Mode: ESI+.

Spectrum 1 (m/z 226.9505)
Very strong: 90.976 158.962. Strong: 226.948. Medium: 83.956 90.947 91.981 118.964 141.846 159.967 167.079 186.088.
Likely inorganic or metal-containing ion. Confidence 0.80. RT 9.9 min.

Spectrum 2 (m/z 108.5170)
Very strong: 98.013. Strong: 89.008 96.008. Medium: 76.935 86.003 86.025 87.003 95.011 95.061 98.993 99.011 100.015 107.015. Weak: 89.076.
No annotation. RT 10.0 min.

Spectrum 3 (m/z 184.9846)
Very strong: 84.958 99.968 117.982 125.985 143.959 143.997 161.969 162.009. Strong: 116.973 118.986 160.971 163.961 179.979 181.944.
Likely inorganic or metal-containing ion. This scan alone may not settle the call. Confidence 0.77. RT 10.0 min.

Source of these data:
Species: Pan troglodytes
Acquired on: maXis
Study design: Skin swabs from Hadza people and from chimpanzees, plus environmental items such as repellents, were profiled by untargeted LC-MS/MS. The design compares skin of different body sites and species against control blanks.
Preparation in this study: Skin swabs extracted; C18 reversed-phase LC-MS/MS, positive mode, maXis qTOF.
Material: skin swab
Method: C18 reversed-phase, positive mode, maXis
Title: Skin of the Hadza - C18-LC-MS/MS Positive Polarity
Repository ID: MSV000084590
